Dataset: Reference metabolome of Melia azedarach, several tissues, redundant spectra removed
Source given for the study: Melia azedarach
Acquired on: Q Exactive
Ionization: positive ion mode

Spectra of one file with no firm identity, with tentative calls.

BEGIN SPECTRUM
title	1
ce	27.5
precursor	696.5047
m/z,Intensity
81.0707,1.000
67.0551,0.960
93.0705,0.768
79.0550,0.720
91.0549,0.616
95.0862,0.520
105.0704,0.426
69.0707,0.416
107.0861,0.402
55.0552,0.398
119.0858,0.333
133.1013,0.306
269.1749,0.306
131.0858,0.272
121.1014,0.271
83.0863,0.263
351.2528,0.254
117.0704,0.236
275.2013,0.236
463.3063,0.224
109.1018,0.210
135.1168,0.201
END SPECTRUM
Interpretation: Fragments with one fitting formula: 135.1168 C10H15+, 133.1013 C10H13+, 131.0858 C10H11+, 121.1014 C9H13+, 119.0858 C9H11+, 117.0704 C9H9+, 109.1018 C8H13+, 107.0861 C8H11+, 105.0704 C8H9+, 95.0862 C7H11+, 93.0705 C7H9+, 91.0549 C7H7+, 79.0550 C6H7+. Commonly read as 91.0549 (benzyl or tropylium), though other structures fit.

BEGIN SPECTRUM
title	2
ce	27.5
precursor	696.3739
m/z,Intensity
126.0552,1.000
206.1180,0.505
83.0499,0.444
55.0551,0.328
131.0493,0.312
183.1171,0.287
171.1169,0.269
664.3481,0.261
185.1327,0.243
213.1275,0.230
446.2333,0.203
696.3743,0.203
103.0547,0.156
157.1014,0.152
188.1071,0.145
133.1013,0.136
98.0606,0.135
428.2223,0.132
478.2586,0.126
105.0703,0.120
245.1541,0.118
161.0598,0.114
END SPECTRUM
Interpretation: Neutral losses: CH4O to 664.3481. Tentative formulas, best first: C39H54NO10+ 0.70. The first would be C39H53NO10 as [M+H]+. Under C39H54NO10+: peaks explained: 664.3481 C38H50NO9+, 478.2586 C29H36NO5+, 446.2333 C28H32NO4+, 428.2223 C28H30NO3+, 245.1541 C16H21O2+, 213.1275 C15H17O+, 206.1180 C12H16NO2+, 188.1071 C12H14NO+, 185.1327 C14H17+, 183.1171 C14H15+, 171.1169 C13H15+, 161.0598 C10H9O2+, 157.1014 C12H13+, 133.1013 C10H13+, 131.0493 C9H7O+, 126.0552 C6H8NO2+, 105.0703 C8H9+, 103.0547 C8H7+, 98.0606 C5H8NO+, 83.0499 C5H7O+, 55.0551 C4H7+.

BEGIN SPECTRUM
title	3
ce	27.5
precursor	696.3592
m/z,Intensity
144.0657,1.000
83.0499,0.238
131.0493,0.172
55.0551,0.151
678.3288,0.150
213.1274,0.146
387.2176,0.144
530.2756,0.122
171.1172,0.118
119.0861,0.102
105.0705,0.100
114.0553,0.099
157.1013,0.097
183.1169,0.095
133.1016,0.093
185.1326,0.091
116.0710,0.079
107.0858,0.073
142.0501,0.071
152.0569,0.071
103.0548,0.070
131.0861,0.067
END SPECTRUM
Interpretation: Tentative composition C35H54NO13+. Estimated probability 0.60.
Possible structures for C35H53NO13 [M+H]+ (probability): Tetramycin A, CCC1C=CC=CC=CC=CC(OC2OC(C)C(O)C(N)C2O)CC2OC(O)(CC(O)CC(O)CC=CC(=O)OC1C)CC(O)C2C(=O)O, p=0.18 | other, p=0.82
Peak assignments: 55.0551: C4H7+ | 83.0499: C5H7O+ | 103.0548: C8H7+ | 105.0705: C8H9+ | 107.0858: C8H11+ | 114.0553: C5H8NO2+ | 116.0710: C5H10NO2+ | 119.0861: C9H11+ | 131.0493: C9H7O+ | 131.0861: C10H11+ | 133.1016: C10H13+ | 142.0501: C6H8NO3+ | 144.0657: C6H10NO3+ | 157.1013: C12H13+ | 171.1172: C13H15+ | 183.1169: C14H15+ | 185.1326: C14H17+ | 213.1274: C15H17O+ | 387.2176: C23H31O5+ | 530.2756: C29H40NO8+ | 678.3288: C35H50O13+•
